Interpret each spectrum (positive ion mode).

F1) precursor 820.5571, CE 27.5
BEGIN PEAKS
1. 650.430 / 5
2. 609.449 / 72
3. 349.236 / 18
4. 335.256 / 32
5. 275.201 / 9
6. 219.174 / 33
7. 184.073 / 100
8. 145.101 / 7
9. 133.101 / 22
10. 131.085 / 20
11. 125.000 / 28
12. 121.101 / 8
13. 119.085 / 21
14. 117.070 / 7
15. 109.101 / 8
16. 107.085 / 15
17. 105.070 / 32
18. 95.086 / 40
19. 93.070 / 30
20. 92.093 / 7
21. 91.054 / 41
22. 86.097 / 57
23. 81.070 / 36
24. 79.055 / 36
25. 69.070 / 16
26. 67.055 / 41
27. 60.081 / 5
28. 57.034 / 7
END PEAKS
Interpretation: Small ions: 145.101 C11H13+, 133.101 C10H13+, 131.085 C10H11+, 121.101 C9H13+, 119.085 C9H11+, 117.070 C9H9+, 109.101 C8H13+, 107.085 C8H11+, 105.070 C8H9+, 95.086 C7H11+, 93.070 C7H9+, 91.054 C7H7+, 86.097 C5H12N+, 81.070 C6H9+, 79.055 C6H7+. Commonly read as 91.054 (benzyl or tropylium), though other structures fit. No formula scored well. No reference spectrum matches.

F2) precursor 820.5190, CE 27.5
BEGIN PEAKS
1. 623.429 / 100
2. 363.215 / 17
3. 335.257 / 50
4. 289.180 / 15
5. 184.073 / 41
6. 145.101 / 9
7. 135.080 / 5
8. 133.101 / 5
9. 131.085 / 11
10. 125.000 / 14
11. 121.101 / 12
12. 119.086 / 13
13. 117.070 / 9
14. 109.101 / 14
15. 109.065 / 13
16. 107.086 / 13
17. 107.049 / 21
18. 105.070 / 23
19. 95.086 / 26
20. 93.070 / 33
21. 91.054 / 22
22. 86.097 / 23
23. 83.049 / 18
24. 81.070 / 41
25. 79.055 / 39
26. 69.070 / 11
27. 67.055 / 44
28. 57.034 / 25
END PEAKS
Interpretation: Small ions: 145.101 C11H13+, 135.080 C9H11O+, 131.085 C10H11+, 121.101 C9H13+, 119.086 C9H11+, 117.070 C9H9+, 109.101 C8H13+, 109.065 C7H9O+, 107.086 C8H11+, 107.049 C7H7O+, 105.070 C8H9+, 95.086 C7H11+, 93.070 C7H9+, 91.054 C7H7+, 86.097 C5H12N+, 83.049 C5H7O+, 81.070 C6H9+, 79.055 C6H7+, 69.070 C5H9+. Commonly read as 91.054 (benzyl or tropylium), though other structures fit. No formula scored well. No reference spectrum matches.

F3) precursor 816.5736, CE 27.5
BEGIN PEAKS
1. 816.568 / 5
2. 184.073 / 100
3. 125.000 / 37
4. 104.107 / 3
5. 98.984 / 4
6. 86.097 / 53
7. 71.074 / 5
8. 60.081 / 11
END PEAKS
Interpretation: Best ion formula, uncertain: C44H83NO10P+.
Fragment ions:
816.568: C44H83NO10P+ precursor
184.073: C5H15NO4P+
125.000: C2H6O4P+
86.097: C5H12N+
60.081: C3H10N+

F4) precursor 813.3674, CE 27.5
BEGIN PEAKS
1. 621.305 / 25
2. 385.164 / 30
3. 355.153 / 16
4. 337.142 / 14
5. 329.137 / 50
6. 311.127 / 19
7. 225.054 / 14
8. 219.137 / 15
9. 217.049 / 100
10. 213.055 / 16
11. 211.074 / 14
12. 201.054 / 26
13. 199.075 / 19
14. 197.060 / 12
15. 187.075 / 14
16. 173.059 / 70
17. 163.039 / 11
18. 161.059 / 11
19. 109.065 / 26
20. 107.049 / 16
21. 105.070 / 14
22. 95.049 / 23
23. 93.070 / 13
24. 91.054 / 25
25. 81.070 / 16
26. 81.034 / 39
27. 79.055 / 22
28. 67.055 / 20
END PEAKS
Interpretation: Small ions: 109.065 C7H9O+, 107.049 C7H7O+, 105.070 C8H9+, 95.049 C6H7O+, 93.070 C7H9+, 91.054 C7H7+, 81.070 C6H9+, 81.034 C5H5O+, 79.055 C6H7+. Commonly read as 91.054 (benzyl or tropylium), though other structures fit. No formula scored well. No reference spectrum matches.

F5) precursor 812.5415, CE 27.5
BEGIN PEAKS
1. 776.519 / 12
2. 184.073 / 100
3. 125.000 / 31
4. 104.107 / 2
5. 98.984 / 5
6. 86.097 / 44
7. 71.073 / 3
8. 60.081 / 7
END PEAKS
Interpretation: C44H79NO10P+; most likely C44H78NO10P as [M+H]+. No structure assigned. Class: Glycerophospholipids.
Fragment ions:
184.073: C5H15NO4P+
125.000: C2H6O4P+
98.984: H4O4P+
86.097: C5H12N+
60.081: C3H10N+

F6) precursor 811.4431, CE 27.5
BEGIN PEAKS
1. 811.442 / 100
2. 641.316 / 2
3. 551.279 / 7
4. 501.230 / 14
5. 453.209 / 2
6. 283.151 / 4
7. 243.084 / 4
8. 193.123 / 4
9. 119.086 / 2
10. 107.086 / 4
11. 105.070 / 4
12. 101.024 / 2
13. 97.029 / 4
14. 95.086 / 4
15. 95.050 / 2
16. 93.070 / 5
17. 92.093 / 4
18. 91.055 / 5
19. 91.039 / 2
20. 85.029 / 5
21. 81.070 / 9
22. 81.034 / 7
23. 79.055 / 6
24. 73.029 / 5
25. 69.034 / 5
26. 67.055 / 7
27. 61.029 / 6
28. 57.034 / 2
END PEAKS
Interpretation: Best ion formula, uncertain: C40H68NaO15+.
Fragment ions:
811.442: C40H68NaO15+ precursor
641.316: C32H49O13+
501.230: C22H38NaO11+
453.209: C21H34NaO9+
283.151: C13H24NaO5+
243.084: C9H16NaO6+
193.123: C12H17O2+
119.086: C9H11+
107.086: C8H11+
105.070: C8H9+
101.024: C4H5O3+
97.029: C5H5O2+
95.086: C7H11+
95.050: C6H7O+
93.070: C7H9+
91.055: C7H7+
91.039: C3H7O3+
85.029: C4H5O2+
81.070: C6H9+
81.034: C5H5O+
79.055: C6H7+
73.029: C3H5O2+
69.034: C4H5O+
67.055: C5H7+
61.029: C2H5O2+
57.034: C3H5O+

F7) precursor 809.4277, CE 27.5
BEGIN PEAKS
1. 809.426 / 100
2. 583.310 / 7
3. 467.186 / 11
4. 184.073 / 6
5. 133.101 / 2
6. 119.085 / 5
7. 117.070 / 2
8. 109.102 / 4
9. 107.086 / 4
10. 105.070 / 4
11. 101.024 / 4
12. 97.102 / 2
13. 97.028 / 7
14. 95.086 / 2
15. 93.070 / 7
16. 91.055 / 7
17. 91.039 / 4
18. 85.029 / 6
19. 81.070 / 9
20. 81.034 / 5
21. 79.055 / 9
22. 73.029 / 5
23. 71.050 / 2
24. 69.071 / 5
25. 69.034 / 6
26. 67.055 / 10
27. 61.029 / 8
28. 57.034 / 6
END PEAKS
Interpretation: Small ions: 133.101 C10H13+, 119.085 C9H11+, 117.070 C9H9+, 107.086 C8H11+, 105.070 C8H9+, 101.024 C4H5O3+, 97.102 C7H13+, 97.028 C5H5O2+, 95.086 C7H11+, 93.070 C7H9+, 91.055 C7H7+, 91.039 C3H7O3+, 81.070 C6H9+, 81.034 C5H5O+, 79.055 C6H7+. Commonly read as 91.055 (benzyl or tropylium), though other structures fit. No formula scored well. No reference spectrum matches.

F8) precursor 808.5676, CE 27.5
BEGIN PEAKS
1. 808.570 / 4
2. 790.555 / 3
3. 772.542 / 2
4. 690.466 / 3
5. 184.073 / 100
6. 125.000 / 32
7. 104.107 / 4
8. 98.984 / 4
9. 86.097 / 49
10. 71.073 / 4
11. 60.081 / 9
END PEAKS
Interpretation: Tentatively CCCCCCCCCCCCCCCC(=O)OCC(COP(=O)([O-])OCC[N+](C)(C)C)OC(=O)CCCCCCCC1OOC(CCCCCCCC)O1 or a related isomer (C42H82NO11P, [M+H]+). Class: Glycerophospholipids.
Candidates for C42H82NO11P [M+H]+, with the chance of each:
CCCCCCCCCCCCCCCC(=O)OCC(COP(=O)([O-])OCC[N+](C)(C)C)OC(=O)CCCCCCCC1OOC(CCCCCCCC)O1 0.33
not listed 0.67
Fragment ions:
808.570: C42H83NO11P+ precursor
184.073: C5H15NO4P+
125.000: C2H6O4P+
104.107: C5H14NO+
98.984: H4O4P+
86.097: C5H12N+
60.081: C3H10N+

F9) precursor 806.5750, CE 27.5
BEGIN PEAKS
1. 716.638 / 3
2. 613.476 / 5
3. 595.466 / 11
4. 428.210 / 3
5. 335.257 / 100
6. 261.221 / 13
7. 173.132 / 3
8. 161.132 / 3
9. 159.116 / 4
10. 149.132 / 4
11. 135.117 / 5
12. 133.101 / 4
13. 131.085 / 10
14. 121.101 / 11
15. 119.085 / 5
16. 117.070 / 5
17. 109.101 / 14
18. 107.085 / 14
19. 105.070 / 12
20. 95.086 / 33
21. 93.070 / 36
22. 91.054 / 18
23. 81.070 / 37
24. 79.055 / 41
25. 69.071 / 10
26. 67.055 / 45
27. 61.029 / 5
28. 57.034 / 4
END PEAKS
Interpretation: Small ions: 131.085 C10H11+, 121.101 C9H13+, 119.085 C9H11+, 109.101 C8H13+, 107.085 C8H11+, 105.070 C8H9+, 95.086 C7H11+, 93.070 C7H9+, 91.054 C7H7+, 81.070 C6H9+, 79.055 C6H7+. Commonly read as 91.054 (benzyl or tropylium), though other structures fit. No formula scored well. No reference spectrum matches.

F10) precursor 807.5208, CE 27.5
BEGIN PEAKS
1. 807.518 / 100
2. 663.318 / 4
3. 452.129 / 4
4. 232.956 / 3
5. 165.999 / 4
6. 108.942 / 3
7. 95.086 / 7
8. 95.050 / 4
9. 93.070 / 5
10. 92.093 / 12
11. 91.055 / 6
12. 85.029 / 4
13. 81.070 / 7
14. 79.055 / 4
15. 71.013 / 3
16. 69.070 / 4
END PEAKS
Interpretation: Small ions: 95.086 C7H11+, 93.070 C7H9+, 91.055 C7H7+, 85.029 C4H5O2+, 81.070 C6H9+, 79.055 C6H7+, 71.013 C3H3O2+, 69.070 C5H9+. Commonly read as 91.055 (benzyl or tropylium), though other structures fit. No formula scored well. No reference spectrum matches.

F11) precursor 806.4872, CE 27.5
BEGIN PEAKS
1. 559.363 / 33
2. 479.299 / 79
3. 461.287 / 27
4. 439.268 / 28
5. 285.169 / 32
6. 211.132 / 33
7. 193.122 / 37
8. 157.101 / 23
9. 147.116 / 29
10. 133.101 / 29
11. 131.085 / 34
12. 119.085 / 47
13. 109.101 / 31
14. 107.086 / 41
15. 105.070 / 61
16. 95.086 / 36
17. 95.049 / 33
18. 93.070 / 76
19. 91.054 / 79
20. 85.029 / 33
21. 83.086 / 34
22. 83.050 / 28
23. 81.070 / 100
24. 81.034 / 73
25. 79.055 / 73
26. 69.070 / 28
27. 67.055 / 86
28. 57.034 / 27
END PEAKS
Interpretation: Small ions: 157.101 C12H13+, 147.116 C11H15+, 133.101 C10H13+, 131.085 C10H11+, 119.085 C9H11+, 109.101 C8H13+, 107.086 C8H11+, 105.070 C8H9+, 95.086 C7H11+, 95.049 C6H7O+, 93.070 C7H9+, 91.054 C7H7+, 85.029 C4H5O2+, 83.086 C6H11+, 83.050 C5H7O+, 81.070 C6H9+, 81.034 C5H5O+, 79.055 C6H7+, 69.070 C5H9+. Commonly read as 91.054 (benzyl or tropylium), though other structures fit. No formula scored well. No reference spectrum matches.

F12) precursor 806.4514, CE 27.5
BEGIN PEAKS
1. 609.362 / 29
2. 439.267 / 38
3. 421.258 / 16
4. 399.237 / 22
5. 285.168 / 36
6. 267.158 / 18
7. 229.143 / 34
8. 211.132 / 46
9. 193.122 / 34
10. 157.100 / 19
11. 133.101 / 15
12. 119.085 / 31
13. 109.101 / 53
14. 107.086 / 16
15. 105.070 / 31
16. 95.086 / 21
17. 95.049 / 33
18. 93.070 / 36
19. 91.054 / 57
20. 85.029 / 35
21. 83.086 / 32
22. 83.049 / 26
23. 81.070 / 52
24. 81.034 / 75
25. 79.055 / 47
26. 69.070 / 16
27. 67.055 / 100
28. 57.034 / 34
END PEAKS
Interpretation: Best ion formula, uncertain: C39H68NO16+.
Fragment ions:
609.362: C33H53O10+
421.258: C24H37O6+
399.237: C21H35O7+
267.158: C15H23O4+
229.143: C12H21O4+
211.132: C12H19O3+
193.122: C12H17O2+
157.100: C12H13+
133.101: C10H13+
119.085: C9H11+
109.101: C8H13+
107.086: C8H11+
105.070: C8H9+
95.086: C7H11+
95.049: C6H7O+
93.070: C7H9+
91.054: C7H7+
85.029: C4H5O2+
83.086: C6H11+
83.049: C5H7O+
81.070: C6H9+
81.034: C5H5O+
79.055: C6H7+
69.070: C5H9+
67.055: C5H7+
57.034: C3H5O+

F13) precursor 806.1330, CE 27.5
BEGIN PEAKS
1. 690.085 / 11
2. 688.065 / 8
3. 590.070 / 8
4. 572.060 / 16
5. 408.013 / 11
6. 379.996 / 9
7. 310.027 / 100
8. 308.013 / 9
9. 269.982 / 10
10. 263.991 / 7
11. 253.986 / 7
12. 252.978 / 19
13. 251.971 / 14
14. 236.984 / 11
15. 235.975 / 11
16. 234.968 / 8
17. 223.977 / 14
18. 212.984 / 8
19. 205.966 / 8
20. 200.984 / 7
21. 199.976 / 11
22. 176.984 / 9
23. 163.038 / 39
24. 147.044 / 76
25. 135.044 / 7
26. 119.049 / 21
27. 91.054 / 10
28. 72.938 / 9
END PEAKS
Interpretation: Small ions: 91.054 C7H7+. No formula scored well. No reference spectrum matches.

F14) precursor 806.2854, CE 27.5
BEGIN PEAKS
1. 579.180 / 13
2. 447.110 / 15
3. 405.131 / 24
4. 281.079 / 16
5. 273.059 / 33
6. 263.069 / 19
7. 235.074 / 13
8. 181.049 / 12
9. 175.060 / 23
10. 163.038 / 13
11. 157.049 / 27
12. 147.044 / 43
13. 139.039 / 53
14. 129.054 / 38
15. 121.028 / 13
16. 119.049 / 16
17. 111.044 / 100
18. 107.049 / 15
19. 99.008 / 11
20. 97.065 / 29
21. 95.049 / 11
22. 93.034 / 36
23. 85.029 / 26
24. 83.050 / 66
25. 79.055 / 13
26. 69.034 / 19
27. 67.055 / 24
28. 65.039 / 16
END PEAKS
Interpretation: Best ion formula, uncertain: C38H48NO18+.
Fragment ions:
579.180: C23H33NO16+•
405.131: C24H21O6+
273.059: C11H13O8+
263.069: C17H11O3+
181.049: C9H9O4+
175.060: C7H11O5+
163.038: C9H7O3+
157.049: C7H9O4+
147.044: C9H7O2+
139.039: C7H7O3+
129.054: C6H9O3+
121.028: C7H5O2+
119.049: C8H7O+
111.044: C6H7O2+
107.049: C7H7O+
99.008: C4H3O3+
97.065: C6H9O+
95.049: C6H7O+
93.034: C6H5O+
85.029: C4H5O2+
83.050: C5H7O+
79.055: C6H7+
69.034: C4H5O+
67.055: C5H7+
65.039: C5H5+

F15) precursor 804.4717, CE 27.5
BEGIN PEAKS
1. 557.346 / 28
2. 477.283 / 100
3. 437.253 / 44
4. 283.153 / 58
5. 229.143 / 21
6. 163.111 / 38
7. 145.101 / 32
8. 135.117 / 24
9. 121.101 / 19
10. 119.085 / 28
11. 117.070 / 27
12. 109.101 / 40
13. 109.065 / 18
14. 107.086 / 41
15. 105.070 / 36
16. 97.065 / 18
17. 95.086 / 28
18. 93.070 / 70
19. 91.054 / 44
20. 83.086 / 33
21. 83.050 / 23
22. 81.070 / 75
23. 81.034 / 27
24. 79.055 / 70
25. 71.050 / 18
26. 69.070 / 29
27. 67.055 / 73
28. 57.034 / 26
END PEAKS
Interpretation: Small ions: 163.111 C11H15O+, 145.101 C11H13+, 135.117 C10H15+, 121.101 C9H13+, 119.085 C9H11+, 117.070 C9H9+, 109.101 C8H13+, 109.065 C7H9O+, 107.086 C8H11+, 105.070 C8H9+, 97.065 C6H9O+, 95.086 C7H11+, 93.070 C7H9+, 91.054 C7H7+, 83.086 C6H11+, 83.050 C5H7O+, 81.070 C6H9+, 81.034 C5H5O+, 79.055 C6H7+, 69.070 C5H9+. Commonly read as 91.054 (benzyl or tropylium), though other structures fit. No formula scored well. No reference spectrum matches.

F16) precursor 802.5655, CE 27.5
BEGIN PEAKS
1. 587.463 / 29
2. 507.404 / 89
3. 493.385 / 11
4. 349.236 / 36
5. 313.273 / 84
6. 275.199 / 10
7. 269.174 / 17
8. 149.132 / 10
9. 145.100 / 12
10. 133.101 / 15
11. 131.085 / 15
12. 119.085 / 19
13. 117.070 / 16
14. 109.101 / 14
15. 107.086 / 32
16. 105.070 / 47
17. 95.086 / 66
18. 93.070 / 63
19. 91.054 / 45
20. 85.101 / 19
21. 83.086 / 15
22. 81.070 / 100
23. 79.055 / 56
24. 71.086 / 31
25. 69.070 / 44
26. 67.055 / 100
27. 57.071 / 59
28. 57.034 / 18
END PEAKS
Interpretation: Small ions: 149.132 C11H17+, 133.101 C10H13+, 131.085 C10H11+, 119.085 C9H11+, 117.070 C9H9+, 109.101 C8H13+, 107.086 C8H11+, 105.070 C8H9+, 95.086 C7H11+, 93.070 C7H9+, 91.054 C7H7+, 85.101 C6H13+, 83.086 C6H11+, 81.070 C6H9+, 79.055 C6H7+, 71.086 C5H11+, 69.070 C5H9+. Commonly read as 91.054 (benzyl or tropylium), though other structures fit. No formula scored well. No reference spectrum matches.

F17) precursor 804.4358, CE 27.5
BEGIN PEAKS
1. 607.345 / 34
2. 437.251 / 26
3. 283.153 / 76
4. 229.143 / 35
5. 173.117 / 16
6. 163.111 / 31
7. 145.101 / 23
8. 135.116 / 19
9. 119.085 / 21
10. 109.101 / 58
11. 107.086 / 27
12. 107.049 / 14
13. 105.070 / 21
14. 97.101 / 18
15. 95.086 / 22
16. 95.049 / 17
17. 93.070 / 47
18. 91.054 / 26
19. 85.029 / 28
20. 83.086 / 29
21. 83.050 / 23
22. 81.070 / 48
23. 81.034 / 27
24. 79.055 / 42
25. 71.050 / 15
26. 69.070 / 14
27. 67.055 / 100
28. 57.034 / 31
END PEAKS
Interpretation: Best ion formula, uncertain: C39H66NO16+.
Fragment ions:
607.345: C33H51O10+
437.251: C24H37O7+
283.153: C15H23O5+
229.143: C12H21O4+
173.117: C9H17O3+
163.111: C11H15O+
145.101: C11H13+
135.116: C10H15+
119.085: C9H11+
109.101: C8H13+
107.086: C8H11+
107.049: C7H7O+
105.070: C8H9+
97.101: C7H13+
95.086: C7H11+
95.049: C6H7O+
93.070: C7H9+
91.054: C7H7+
85.029: C4H5O2+
83.086: C6H11+
83.050: C5H7O+
81.070: C6H9+
81.034: C5H5O+
79.055: C6H7+
71.050: C4H7O+
69.070: C5H9+
67.055: C5H7+
57.034: C3H5O+

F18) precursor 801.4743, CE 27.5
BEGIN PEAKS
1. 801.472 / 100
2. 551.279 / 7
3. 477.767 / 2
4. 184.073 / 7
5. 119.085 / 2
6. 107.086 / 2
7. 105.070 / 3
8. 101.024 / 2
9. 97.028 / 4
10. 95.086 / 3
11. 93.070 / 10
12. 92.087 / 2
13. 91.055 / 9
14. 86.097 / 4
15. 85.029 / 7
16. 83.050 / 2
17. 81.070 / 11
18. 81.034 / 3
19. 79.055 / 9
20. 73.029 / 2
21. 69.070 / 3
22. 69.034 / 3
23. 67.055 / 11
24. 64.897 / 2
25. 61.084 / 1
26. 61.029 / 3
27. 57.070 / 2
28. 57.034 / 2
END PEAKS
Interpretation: Small ions: 119.085 C9H11+, 105.070 C8H9+, 97.028 C5H5O2+, 95.086 C7H11+, 93.070 C7H9+, 91.055 C7H7+, 85.029 C4H5O2+, 81.034 C5H5O+, 79.055 C6H7+, 73.029 C3H5O2+. Commonly read as 91.055 (benzyl or tropylium), though other structures fit. No formula scored well. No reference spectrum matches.

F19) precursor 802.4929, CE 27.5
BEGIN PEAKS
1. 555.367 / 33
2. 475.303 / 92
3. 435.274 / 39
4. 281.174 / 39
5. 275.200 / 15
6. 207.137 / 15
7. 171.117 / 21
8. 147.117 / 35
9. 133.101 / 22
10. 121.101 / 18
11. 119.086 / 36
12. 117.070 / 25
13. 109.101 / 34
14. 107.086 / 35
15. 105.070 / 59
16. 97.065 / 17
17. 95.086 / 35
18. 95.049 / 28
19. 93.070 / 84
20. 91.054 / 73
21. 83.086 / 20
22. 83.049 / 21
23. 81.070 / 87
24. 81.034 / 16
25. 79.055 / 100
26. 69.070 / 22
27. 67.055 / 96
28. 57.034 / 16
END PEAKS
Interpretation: Small ions: 171.117 C13H15+, 147.117 C11H15+, 133.101 C10H13+, 121.101 C9H13+, 119.086 C9H11+, 117.070 C9H9+, 109.101 C8H13+, 107.086 C8H11+, 105.070 C8H9+, 97.065 C6H9O+, 95.086 C7H11+, 95.049 C6H7O+, 93.070 C7H9+, 91.054 C7H7+, 83.086 C6H11+, 83.049 C5H7O+, 81.070 C6H9+, 81.034 C5H5O+, 79.055 C6H7+. Commonly read as 91.054 (benzyl or tropylium), though other structures fit. No formula scored well. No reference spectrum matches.

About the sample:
Source given for the study: Nerium oleander
MS platform: Q Exactive
Title: Reference metabolome of Nerium oleander, several tissues, redundant spectra removed
